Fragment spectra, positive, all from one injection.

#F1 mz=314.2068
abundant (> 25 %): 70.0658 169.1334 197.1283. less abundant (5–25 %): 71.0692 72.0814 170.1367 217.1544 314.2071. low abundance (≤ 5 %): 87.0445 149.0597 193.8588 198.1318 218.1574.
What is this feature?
Fragments: 197.1283 C10H17N2O2+, 169.1334 C9H17N2O+, 72.0814 C4H10N+, 70.0658 C4H8N+. [M+H]+ of C15H27N3O4; probably Pro-Val-Val, CC(C)C(NC(=O)C(NC(=O)C1CCCN1)C(C)C)C(=O)O or a near isomer. Elutes at 80 s.
Possible structures for C15H27N3O4 [M+H]+ (probability): 75% Pro-Val-Val, CC(C)C(NC(=O)C(NC(=O)C1CCCN1)C(C)C)C(=O)O; 25% not listed

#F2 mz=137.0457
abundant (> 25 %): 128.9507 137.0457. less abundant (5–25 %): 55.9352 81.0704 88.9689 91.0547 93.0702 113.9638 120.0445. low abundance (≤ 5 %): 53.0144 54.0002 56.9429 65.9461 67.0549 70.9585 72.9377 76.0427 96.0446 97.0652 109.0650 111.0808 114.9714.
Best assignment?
Ion formula probably C5H5N4O+. This scan alone may not settle the call. Elutes at 81 s.

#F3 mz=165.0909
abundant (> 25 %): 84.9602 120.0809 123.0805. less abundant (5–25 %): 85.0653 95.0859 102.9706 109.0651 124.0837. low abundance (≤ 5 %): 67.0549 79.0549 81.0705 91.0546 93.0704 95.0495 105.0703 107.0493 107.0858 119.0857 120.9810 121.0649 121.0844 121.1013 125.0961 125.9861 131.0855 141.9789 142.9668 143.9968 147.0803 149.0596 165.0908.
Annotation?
Neutral losses: C2H2O to 123.0805. Small ions: 123.0805 C8H11O+, 120.0809 C8H10N+, 109.0651 C7H9O+, 95.0859 C7H11+, 85.0653 C5H9O+. Elutes at 82 s.

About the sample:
Organism or sample type: Homo sapiens
MS platform: Q Exactive
Study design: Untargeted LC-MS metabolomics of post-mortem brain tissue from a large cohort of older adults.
Material: brain tissue
Title: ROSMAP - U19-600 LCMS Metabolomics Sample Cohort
